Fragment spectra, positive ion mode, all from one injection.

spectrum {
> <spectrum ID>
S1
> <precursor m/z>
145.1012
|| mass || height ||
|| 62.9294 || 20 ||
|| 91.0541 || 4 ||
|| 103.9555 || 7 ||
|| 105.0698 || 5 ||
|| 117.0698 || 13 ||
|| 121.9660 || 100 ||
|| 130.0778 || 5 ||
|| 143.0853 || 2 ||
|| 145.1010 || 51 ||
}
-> The ion is C11H13+. A better scan would help confirm this. Much of the strong signal is not assigned to this ion. Retention 461 s.

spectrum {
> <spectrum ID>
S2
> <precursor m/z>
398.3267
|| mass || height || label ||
|| 57.0703 || 25 || C4H9+ ||
|| 60.0447 || 20 || C2H6NO+ ||
|| 69.0700 || 16 || C5H9+ ||
|| 71.0858 || 25 || C5H11+ ||
|| 81.0701 || 35 || C6H9+ ||
|| 85.1012 || 17 || C6H13+ ||
|| 95.0853 || 20 || C7H11+ ||
|| 98.0601 || 65 || C5H8NO+ ||
|| 98.1047 || 18 ||  ||
|| 99.0439 || 79 || C5H7O2+ ||
|| 100.0756 || 16 || C5H10NO+ ||
|| 252.2674 || 16 ||  ||
|| 264.2686 || 34 || C18H34N+ ||
|| 265.2528 || 19 || C18H33O+ ||
|| 282.2807 || 27 ||  ||
|| 362.3070 || 27 ||  ||
|| 380.3140 || 85 ||  ||
|| 398.3253 || 100 || C23H44NO4+ precursor ||
}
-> Best ion formula, uncertain: C23H44NO4+. Confidence 0.89. Retention 459 s.

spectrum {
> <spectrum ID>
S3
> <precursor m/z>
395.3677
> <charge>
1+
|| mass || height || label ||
|| 57.0703 || 17 || C4H9+ ||
|| 69.0702 || 21 || C5H9+ ||
|| 71.0857 || 17 || C5H11+ ||
|| 81.0699 || 43 || C6H9+ ||
|| 83.0855 || 17 || C6H11+ ||
|| 93.0699 || 16 || C7H9+ ||
|| 95.0855 || 31 || C7H11+ ||
|| 105.0699 || 18 || C8H9+ ||
|| 107.0855 || 19 || C8H11+ ||
|| 109.1011 || 23 || C8H13+ ||
|| 121.1010 || 14 ||  ||
|| 123.1165 || 14 || C9H15+ ||
|| 133.1009 || 32 || C10H13+ ||
|| 145.1010 || 46 || C11H13+ ||
|| 147.1168 || 27 || C11H15+ ||
|| 159.1167 || 44 || C12H15+ ||
|| 173.1327 || 18 || C13H17+ ||
|| 395.3676 || 100 || C29H47+ precursor ||
}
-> C29H47+; most likely C29H50O2 as [M+H-2H2O]+. No structure assigned. Class: Steroids and steroid derivatives. Confidence 0.86. Retention 479 s.

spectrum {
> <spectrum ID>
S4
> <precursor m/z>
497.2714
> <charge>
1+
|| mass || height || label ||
|| 57.0704 || 10 || C4H9+ ||
|| 71.0859 || 10 || C5H11+ ||
|| 81.0700 || 6 || C6H9+ ||
|| 83.0857 || 6 || C6H11+ ||
|| 85.1012 || 6 || C6H13+ ||
|| 93.0699 || 8 || C7H9+ ||
|| 95.0855 || 9 || C7H11+ ||
|| 103.0753 || 5 || C5H11O2+ ||
|| 109.1010 || 7 || C8H13+ ||
|| 139.0753 || 33 || C8H11O2+ ||
|| 167.0704 || 18 || C9H11O3+ ||
|| 241.1066 || 5 || C12H17O5+ ||
|| 269.1356 || 5 || C12H22NaO5+ ||
|| 313.2736 || 4 || C19H37O3+ ||
|| 385.1451 || 11 ||  ||
|| 441.2093 || 25 || C20H34NaO9+ ||
|| 479.3380 || 5 ||  ||
|| 497.2718 || 100 || C24H42NaO9+ precursor ||
}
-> Best ion formula, uncertain: C24H42NaO9+. Confidence 0.57. Retention 480 s.

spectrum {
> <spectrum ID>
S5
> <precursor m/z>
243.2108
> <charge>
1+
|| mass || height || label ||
|| 71.0494 || 25 ||  ||
|| 81.0699 || 15 || C6H9+ ||
|| 105.0701 || 9 || C8H9+ ||
|| 107.0853 || 12 || C8H11+ ||
|| 121.1008 || 9 ||  ||
|| 125.0959 || 33 ||  ||
|| 131.0853 || 14 || C10H11+ ||
|| 133.1008 || 15 || C10H13+ ||
|| 145.1009 || 17 || C11H13+ ||
|| 151.0754 || 32 ||  ||
|| 159.1167 || 18 || C12H15+ ||
|| 161.1324 || 12 || C12H17+ ||
|| 173.1323 || 20 || C13H17+ ||
|| 179.0698 || 18 ||  ||
|| 187.1477 || 13 || C14H19+ ||
|| 197.0807 || 14 ||  ||
|| 225.0761 || 10 ||  ||
|| 243.2107 || 100 || C18H27+ precursor ||
}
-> The ion is C18H27+. A better scan would help confirm this. Confidence 0.96. Retention 459 s.

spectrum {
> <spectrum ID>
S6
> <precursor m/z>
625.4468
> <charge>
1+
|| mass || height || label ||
|| 81.0700 || 39 || C6H9+ ||
|| 93.0699 || 20 || C7H9+ ||
|| 95.0854 || 52 || C7H11+ ||
|| 97.1011 || 21 || C7H13+ ||
|| 105.0697 || 22 || C8H9+ ||
|| 107.0855 || 30 || C8H11+ ||
|| 109.1011 || 32 || C8H13+ ||
|| 137.1325 || 59 || C10H17+ ||
|| 145.1010 || 22 || C11H13+ ||
|| 155.1425 || 31 || C10H19O+ ||
|| 171.1173 || 20 || C13H15+ ||
|| 199.1476 || 33 || C15H19+ ||
|| 215.1431 || 36 || C15H19O+ ||
|| 229.1586 || 67 || C16H21O+ ||
|| 241.1582 || 27 || C17H21O+ ||
|| 419.3300 || 65 || C30H43O+ ||
|| 437.3413 || 100 || C30H45O2+ ||
|| 625.4465 || 53 || C39H61O6+ precursor ||
}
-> The ion is C39H61O6+. A better scan would help confirm this. Confidence 0.91. Retention 467 s.

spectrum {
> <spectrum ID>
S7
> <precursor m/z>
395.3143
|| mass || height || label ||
|| 57.0703 || 38 || C4H9+ ||
|| 69.0701 || 44 || C5H9+ ||
|| 71.0858 || 71 || C5H11+ ||
|| 81.0700 || 100 || C6H9+ ||
|| 83.0856 || 34 || C6H11+ ||
|| 85.1012 || 29 || C6H13+ ||
|| 95.0855 || 62 || C7H11+ ||
|| 97.1011 || 34 || C7H13+ ||
|| 105.0698 || 31 || C8H9+ ||
|| 107.0854 || 34 || C8H11+ ||
|| 109.1011 || 43 || C8H13+ ||
|| 121.1010 || 34 ||  ||
|| 133.1010 || 68 || C10H13+ ||
|| 145.1010 || 99 || C11H13+ ||
|| 147.1166 || 68 || C11H15+ ||
|| 159.1167 || 100 || C12H15+ ||
|| 173.1323 || 37 || C13H17+ ||
|| 395.3136 || 51 || C24H43O4+ precursor ||
}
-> The ion is C24H43O4+. A better scan would help confirm this. Confidence 0.91. Retention 465 s.

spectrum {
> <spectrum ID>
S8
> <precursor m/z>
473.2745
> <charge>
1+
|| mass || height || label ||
|| 57.0703 || 25 || C4H9+ ||
|| 69.0338 || 14 || C4H5O+ ||
|| 107.0854 || 3 ||  ||
|| 113.0232 || 100 || C5H5O3+ ||
|| 157.0129 || 4 ||  ||
|| 159.0288 || 18 || C6H7O5+ ||
|| 166.9974 || 3 ||  ||
|| 169.0858 || 28 || C9H13O3+ ||
|| 185.0080 || 9 || C7H5O6+ ||
|| 194.9920 || 3 ||  ||
|| 203.0185 || 24 || C7H7O7+ ||
|| 213.0028 || 3 ||  ||
|| 213.0759 || 2 ||  ||
|| 231.0135 || 29 || C8H7O8+ ||
|| 259.0815 || 11 || C11H15O7+ ||
|| 287.0760 || 7 || C12H15O8+ ||
|| 315.1440 || 16 || C15H23O7+ ||
|| 371.2072 || 2 ||  ||
}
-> C24H41O9+; most likely C24H40O9 as [M+H]+. No structure assigned. Class: Carboxylic acids and derivatives. Confidence 0.82. Retention 472 s.
Ranked candidates for C24H40O9 [M+H]+: tetrabutyl oxolane-2,3,4,5-tetracarboxylate, CCCCOC(=O)C1OC(C(=O)OCCCC)C(C(=O)OCCCC)C1C(=O)OCCCC, p=15%; tetrakis(2-methylpropyl) oxolane-2,3,4,5-tetracarboxylate, CC(C)COC(=O)C1OC(C(=O)OCC(C)C)C(C(=O)OCC(C)C)C1C(=O)OCC(C)C, p=13%; not listed, p=72%

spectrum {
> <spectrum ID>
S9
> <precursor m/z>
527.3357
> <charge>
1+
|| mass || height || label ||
|| 57.0703 || 14 || C4H9+ ||
|| 89.0597 || 24 ||  ||
|| 95.0853 || 12 || C7H11+ ||
|| 109.1014 || 12 || C8H13+ ||
|| 119.0855 || 12 || C9H11+ ||
|| 147.1163 || 13 || C11H15+ ||
|| 159.0803 || 14 || C11H11O+ ||
|| 161.0961 || 12 || C11H13O+ ||
|| 169.1010 || 18 || C13H13+ ||
|| 187.1122 || 39 || C13H15O+ ||
|| 189.1634 || 14 || C14H21+ ||
|| 203.1791 || 15 || C15H23+ ||
|| 215.1066 || 13 || C14H15O2+ ||
|| 219.1385 || 11 || C14H19O2+ ||
|| 229.1219 || 11 || C15H17O2+ ||
|| 246.1257 || 11 || C15H18O3+• ||
|| 247.1329 || 79 || C15H19O3+ ||
|| 527.3362 || 100 || C32H47O6+ precursor ||
}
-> Best ion formula, uncertain: C32H47O6+. Confidence 0.63. Retention 463 s.

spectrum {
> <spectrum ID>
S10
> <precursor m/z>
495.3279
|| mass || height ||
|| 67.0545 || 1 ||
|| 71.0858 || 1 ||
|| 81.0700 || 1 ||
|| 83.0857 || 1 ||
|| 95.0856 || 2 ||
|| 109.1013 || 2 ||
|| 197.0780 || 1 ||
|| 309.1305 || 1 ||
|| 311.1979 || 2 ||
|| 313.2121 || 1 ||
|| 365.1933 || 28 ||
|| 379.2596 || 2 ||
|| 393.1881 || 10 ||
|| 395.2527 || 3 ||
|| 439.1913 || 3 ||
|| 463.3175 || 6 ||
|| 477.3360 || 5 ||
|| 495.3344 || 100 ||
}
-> Low-mass fragments fit 109.1013 C8H13+, 95.0856 C7H11+. Retention 475 s.

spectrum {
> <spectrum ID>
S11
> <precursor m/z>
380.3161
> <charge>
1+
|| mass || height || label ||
|| 70.0654 || 57 || C4H8N+ ||
|| 81.0701 || 3 ||  ||
|| 116.0706 || 100 || C5H10NO2+ ||
|| 380.3183 || 14 || C23H42NO3+ precursor ||
}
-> A weak lead: FA 18:2 amide of valine, C23H41NO3, [M+H]+. Confidence 0.59. Retention 481 s.

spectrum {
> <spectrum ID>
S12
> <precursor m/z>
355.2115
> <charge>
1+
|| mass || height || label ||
|| 57.0703 || 17 || C4H9+ ||
|| 69.0703 || 15 || C5H9+ ||
|| 71.0494 || 68 || C4H7O+ ||
|| 81.0700 || 17 || C6H9+ ||
|| 83.0857 || 11 || C6H11+ ||
|| 90.0548 || 30 ||  ||
|| 95.0855 || 14 || C7H11+ ||
|| 97.1013 || 9 || C7H13+ ||
|| 107.0856 || 10 || C8H11+ ||
|| 109.1013 || 10 || C8H13+ ||
|| 125.0599 || 8 || C7H9O2+ ||
|| 125.0960 || 43 || C8H13O+ ||
|| 151.0753 || 56 || C9H11O2+ ||
|| 161.0601 || 8 || C10H9O2+ ||
|| 179.0701 || 66 || C10H11O3+ ||
|| 197.0806 || 45 || C10H13O4+ ||
|| 207.0653 || 17 ||  ||
|| 225.0758 || 100 || C11H13O5+ ||
}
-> C19H31O6+; most likely C19H30O6 as [M+H]+. No structure assigned. Confidence 0.81. Retention 462 s.

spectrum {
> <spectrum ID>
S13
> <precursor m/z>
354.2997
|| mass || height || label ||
|| 57.0703 || 11 || C4H9+ ||
|| 60.0448 || 10 || C2H6NO+ ||
|| 69.0702 || 21 || C5H9+ ||
|| 71.0494 || 13 || C4H7O+ ||
|| 81.0699 || 11 || C6H9+ ||
|| 83.0857 || 12 || C6H11+ ||
|| 90.0549 || 100 || C3H8NO2+ ||
|| 95.0852 || 13 || C7H11+ ||
|| 97.0648 || 31 || C6H9O+ ||
|| 98.0683 || 10 ||  ||
|| 109.1013 || 10 || C8H13+ ||
|| 151.0750 || 12 || C9H11O2+ ||
|| 179.0698 || 13 ||  ||
|| 197.0802 || 9 ||  ||
|| 225.0757 || 18 ||  ||
|| 294.2785 || 12 || C19H36NO+ ||
|| 312.2894 || 33 || C19H38NO2+ ||
|| 354.3004 || 42 || C21H40NO3+ precursor ||
}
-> A weak lead: FA 18:1 amide of alanine, C21H39NO3, [M+H]+. Confidence 0.51. Retention 462 s.

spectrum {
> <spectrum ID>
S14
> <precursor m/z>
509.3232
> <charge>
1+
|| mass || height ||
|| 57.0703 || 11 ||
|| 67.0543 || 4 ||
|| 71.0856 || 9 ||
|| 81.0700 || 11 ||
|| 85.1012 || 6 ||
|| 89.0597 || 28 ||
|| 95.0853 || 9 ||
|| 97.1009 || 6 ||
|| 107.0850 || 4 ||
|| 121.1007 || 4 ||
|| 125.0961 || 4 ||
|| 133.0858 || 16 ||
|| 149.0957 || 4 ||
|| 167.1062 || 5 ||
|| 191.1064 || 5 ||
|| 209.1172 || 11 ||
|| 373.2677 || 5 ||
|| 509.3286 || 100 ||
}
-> Low-mass fragments fit 149.0957 C10H13O+, 133.0858 C6H13O3+, 125.0961 C8H13O+, 97.1009 C7H13+, 95.0853 C7H11+, 89.0597 C4H9O2+, 85.1012 C6H13+, 81.0700 C6H9+, 71.0856 C5H11+, 67.0543 C5H7+, 57.0703 C4H9+. Candidate ion formulas, none certain: C27H45N2O7+, score 0.31. Retention 455 s.

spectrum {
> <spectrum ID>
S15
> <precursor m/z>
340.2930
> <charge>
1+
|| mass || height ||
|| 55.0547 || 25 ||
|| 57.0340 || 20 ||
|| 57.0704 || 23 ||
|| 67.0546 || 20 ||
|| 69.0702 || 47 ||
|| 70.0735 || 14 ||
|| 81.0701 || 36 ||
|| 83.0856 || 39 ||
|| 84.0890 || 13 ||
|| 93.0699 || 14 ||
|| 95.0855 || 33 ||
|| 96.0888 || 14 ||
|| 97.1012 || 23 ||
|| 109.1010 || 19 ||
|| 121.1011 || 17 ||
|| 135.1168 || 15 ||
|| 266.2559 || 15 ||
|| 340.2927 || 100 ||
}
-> Probably MG 18:1, C21H40O4, as [M+H-H2O]+. The selected precursor is its M+1 isotope peak. Confidence 0.85. Retention 477 s.

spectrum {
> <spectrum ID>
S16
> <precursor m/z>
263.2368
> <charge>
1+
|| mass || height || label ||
|| 57.0703 || 16 || C4H9+ ||
|| 67.0546 || 32 || C5H7+ ||
|| 81.0700 || 53 || C6H9+ ||
|| 93.0699 || 16 || C7H9+ ||
|| 95.0855 || 53 || C7H11+ ||
|| 107.0856 || 12 || C8H11+ ||
|| 109.1011 || 32 || C8H13+ ||
|| 119.0854 || 18 || C9H11+ ||
|| 121.1013 || 17 ||  ||
|| 123.1169 || 16 || C9H15+ ||
|| 133.1011 || 24 || C10H13+ ||
|| 135.1168 || 16 || C10H15+ ||
|| 147.1167 || 21 || C11H15+ ||
|| 161.1324 || 17 || C12H17+ ||
|| 163.1482 || 12 || C12H19+ ||
|| 175.1487 || 11 || C13H19+ ||
|| 245.2262 || 56 || C18H29+ ||
|| 263.2368 || 100 || C18H31O+ precursor ||
}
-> The ion is C18H31O+. Class: Fatty Acyls. Confidence 1.00. Retention 480 s.

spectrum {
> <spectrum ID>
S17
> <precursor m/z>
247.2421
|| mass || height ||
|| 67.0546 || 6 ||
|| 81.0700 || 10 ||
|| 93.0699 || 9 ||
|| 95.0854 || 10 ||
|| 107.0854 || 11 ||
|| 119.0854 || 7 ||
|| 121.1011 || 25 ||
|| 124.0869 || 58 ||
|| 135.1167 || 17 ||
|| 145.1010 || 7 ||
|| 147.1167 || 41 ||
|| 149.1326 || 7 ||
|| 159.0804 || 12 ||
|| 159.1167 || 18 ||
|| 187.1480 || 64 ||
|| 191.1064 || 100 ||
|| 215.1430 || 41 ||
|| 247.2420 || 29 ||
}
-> The ion is C18H31+. A better scan would help confirm this. Much of the strong signal is not assigned to this ion. Retention 478 s.

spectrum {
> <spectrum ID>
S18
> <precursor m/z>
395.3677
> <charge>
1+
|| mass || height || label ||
|| 57.0703 || 17 || C4H9+ ||
|| 69.0702 || 22 || C5H9+ ||
|| 71.0858 || 19 || C5H11+ ||
|| 81.0700 || 35 || C6H9+ ||
|| 83.0856 || 14 || C6H11+ ||
|| 85.1012 || 11 || C6H13+ ||
|| 95.0855 || 27 || C7H11+ ||
|| 97.1011 || 12 || C7H13+ ||
|| 105.0698 || 13 || C8H9+ ||
|| 107.0854 || 14 || C8H11+ ||
|| 109.1011 || 17 || C8H13+ ||
|| 131.0853 || 12 || C10H11+ ||
|| 133.1010 || 31 || C10H13+ ||
|| 145.1011 || 46 || C11H13+ ||
|| 147.1167 || 29 || C11H15+ ||
|| 159.1168 || 42 || C12H15+ ||
|| 173.1324 || 15 || C13H17+ ||
|| 395.3673 || 100 || C29H47+ precursor ||
}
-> C29H47+; most likely C29H50O2 as [M+H-2H2O]+. No structure assigned. Class: Steroids and steroid derivatives. Confidence 0.86. Retention 456 s.

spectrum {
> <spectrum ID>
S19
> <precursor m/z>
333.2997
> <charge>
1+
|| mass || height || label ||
|| 57.0704 || 31 || C4H9+ ||
|| 71.0858 || 28 || C5H11+ ||
|| 85.1013 || 15 || C6H13+ ||
|| 89.0597 || 100 ||  ||
|| 95.0856 || 2 ||  ||
|| 107.0704 || 8 || C4H11O3+ ||
|| 133.0859 || 10 ||  ||
|| 151.0964 || 40 || C6H15O4+ ||
}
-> [M+H]+ of C19H40O4; a weak lead is 2-[2-(2-tridecoxyethoxy)ethoxy]ethanol, CCCCCCCCCCCCCOCCOCCOCCO or something close to it. Class: Organooxygen compounds. Confidence 0.64. Retention 453 s.
Ranked candidates for C19H40O4 [M+H]+: 2-[2-(2-tridecoxyethoxy)ethoxy]ethanol, CCCCCCCCCCCCCOCCOCCOCCO, p=64%; 2-[2-[2-(11-methyldodecoxy)ethoxy]ethoxy]ethanol, CC(C)CCCCCCCCCCOCCOCCOCCO, p=4%; not listed, p=32%

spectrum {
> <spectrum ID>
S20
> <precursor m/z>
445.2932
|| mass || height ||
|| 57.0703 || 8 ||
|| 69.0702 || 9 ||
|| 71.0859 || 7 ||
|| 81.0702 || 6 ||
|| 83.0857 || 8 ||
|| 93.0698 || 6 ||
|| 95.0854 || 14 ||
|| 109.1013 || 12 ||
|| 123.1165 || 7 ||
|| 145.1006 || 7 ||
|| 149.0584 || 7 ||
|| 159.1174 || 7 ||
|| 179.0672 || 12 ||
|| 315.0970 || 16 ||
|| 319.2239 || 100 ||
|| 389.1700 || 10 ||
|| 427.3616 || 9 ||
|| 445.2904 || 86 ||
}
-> Low-mass fragments fit 123.1165 C9H15+, 109.1013 C8H13+, 95.0854 C7H11+, 93.0698 C7H9+, 83.0857 C6H11+, 81.0702 C6H9+, 71.0859 C5H11+, 69.0702 C5H9+, 57.0703 C4H9+. Retention 458 s.

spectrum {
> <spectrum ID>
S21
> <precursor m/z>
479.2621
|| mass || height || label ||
|| 57.0703 || 3 || C4H9+ ||
|| 69.0701 || 4 || C5H9+ ||
|| 71.0858 || 3 || C5H11+ ||
|| 81.0701 || 4 || C6H9+ ||
|| 83.0855 || 4 || C6H11+ ||
|| 89.0597 || 7 || C4H9O2+ ||
|| 93.0696 || 4 || C7H9+ ||
|| 95.0855 || 8 || C7H11+ ||
|| 97.0647 || 3 || C6H9O+ ||
|| 107.0856 || 3 || C8H11+ ||
|| 111.0804 || 3 || C7H11O+ ||
|| 121.1011 || 3 ||  ||
|| 123.0794 || 5 || C8H11O+ ||
|| 145.1010 || 3 || C11H13+ ||
|| 207.0992 || 6 || C10H16NaO3+ ||
|| 363.2512 || 5 || C20H36NaO4+ ||
|| 423.1993 || 22 || C20H32NaO8+ ||
|| 479.2603 || 100 || C24H40NaO8+ precursor ||
}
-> Best ion formula, uncertain: C24H40NaO8+. Confidence 0.61. Retention 470 s.
Ranked candidates for C24H40O8 [M+Na]+: CC(C)COC(=O)C1C(C(=O)OCC(C)C)C(C(=O)OCC(C)C)C1C(=O)OCC(C)C, p=24%; not listed, p=76%

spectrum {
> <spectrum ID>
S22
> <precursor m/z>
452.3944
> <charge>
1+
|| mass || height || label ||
|| 57.0703 || 42 || C4H9+ ||
|| 59.0496 || 50 || C3H7O+ ||
|| 71.0858 || 45 || C5H11+ ||
|| 81.0700 || 7 || C6H9+ ||
|| 83.0857 || 8 || C6H11+ ||
|| 85.1012 || 35 || C6H13+ ||
|| 89.0597 || 100 ||  ||
|| 95.0857 || 5 || C7H11+ ||
|| 97.0648 || 8 || C6H9O+ ||
|| 103.0752 || 59 || C5H11O2+ ||
|| 107.0700 || 6 || C4H11O3+ ||
|| 109.1012 || 8 || C8H13+ ||
|| 133.0858 || 51 ||  ||
|| 147.1013 || 22 || C7H15O3+ ||
|| 177.1125 || 10 ||  ||
|| 239.1488 || 11 || C10H23O6+ ||
|| 253.1648 || 15 || C11H25O6+ ||
|| 435.3670 || 7 || C24H51O6+ ||
}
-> Best ion formula, uncertain: C24H54NO6+. Confidence 0.64. Retention 478 s.
Ranked candidates for C24H50O6 [M+NH4]+: CCCCCCCCCCCCCOCCOCCOCCOCCOCCOC, p=26%; CCCCCCCCCCCCCCOCCOCCOCCOCCOCCO, p=5%; not listed, p=69%

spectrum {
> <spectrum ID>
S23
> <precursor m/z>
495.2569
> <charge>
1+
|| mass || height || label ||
|| 57.0703 || 4 || C4H9+ ||
|| 67.0547 || 3 || C5H7+ ||
|| 81.0700 || 4 || C6H9+ ||
|| 95.0857 || 2 || C7H11+ ||
|| 109.1011 || 3 || C8H13+ ||
|| 211.0947 || 3 || C9H16NaO4+ ||
|| 235.0603 || 3 || C12H11O5+ ||
|| 309.0613 || 3 ||  ||
|| 327.0691 || 3 || C12H16NaO9+ ||
|| 361.1730 || 2 ||  ||
|| 383.1310 || 13 || C16H24NaO9+ ||
|| 395.2550 || 5 ||  ||
|| 413.1965 || 2 ||  ||
|| 435.3208 || 3 ||  ||
|| 439.1935 || 32 || C20H32NaO9+ ||
|| 463.3198 || 8 ||  ||
|| 477.3322 || 12 ||  ||
|| 495.2566 || 100 || C24H40NaO9+ precursor ||
}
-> C24H40NaO9+; most likely C24H40O9 as [M+Na]+. No structure assigned. Another ion of the same compound would help confirm this. Confidence 0.77. Retention 469 s.

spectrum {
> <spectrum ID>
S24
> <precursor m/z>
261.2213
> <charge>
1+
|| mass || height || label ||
|| 67.0546 || 16 || C5H7+ ||
|| 79.0544 || 18 || C6H7+ ||
|| 81.0700 || 19 || C6H9+ ||
|| 93.0699 || 32 || C7H9+ ||
|| 95.0855 || 23 || C7H11+ ||
|| 107.0855 || 27 || C8H11+ ||
|| 121.1011 || 26 ||  ||
|| 131.0854 || 16 || C10H11+ ||
|| 135.1168 || 22 || C10H15+ ||
|| 145.1011 || 17 || C11H13+ ||
|| 147.1167 || 12 || C11H15+ ||
|| 149.1323 || 15 || C11H17+ ||
|| 159.1166 || 12 || C12H15+ ||
|| 161.1324 || 12 || C12H17+ ||
|| 163.1481 || 17 || C12H19+ ||
|| 173.1325 || 15 || C13H17+ ||
|| 243.2106 || 51 || C18H27+ ||
|| 261.2213 || 100 || C18H29O+ precursor ||
}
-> A weak lead: FA 18:3, C18H30O2, [M+H-H2O]+. Confidence 0.54. Retention 457 s.

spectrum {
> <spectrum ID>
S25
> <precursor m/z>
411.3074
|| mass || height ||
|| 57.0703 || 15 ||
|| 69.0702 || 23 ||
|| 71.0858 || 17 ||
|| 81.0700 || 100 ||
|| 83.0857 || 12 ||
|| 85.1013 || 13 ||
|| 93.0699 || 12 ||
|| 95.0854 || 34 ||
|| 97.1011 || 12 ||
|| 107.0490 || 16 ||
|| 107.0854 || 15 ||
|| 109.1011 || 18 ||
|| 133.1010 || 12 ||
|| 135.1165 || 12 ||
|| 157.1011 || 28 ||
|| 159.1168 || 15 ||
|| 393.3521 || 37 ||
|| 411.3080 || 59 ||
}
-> Low-mass fragments fit 159.1168 C12H15+, 157.1011 C12H13+, 135.1165 C10H15+, 133.1010 C10H13+, 109.1011 C8H13+, 107.0854 C8H11+, 107.0490 C7H7O+, 97.1011 C7H13+, 95.0854 C7H11+, 93.0699 C7H9+, 85.1013 C6H13+, 83.0857 C6H11+, 81.0700 C6H9+, 71.0858 C5H11+, 69.0702 C5H9+, 57.0703 C4H9+. Retention 465 s.

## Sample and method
Source given for the study: environmental samples
MS platform: Q Exactive
Sample: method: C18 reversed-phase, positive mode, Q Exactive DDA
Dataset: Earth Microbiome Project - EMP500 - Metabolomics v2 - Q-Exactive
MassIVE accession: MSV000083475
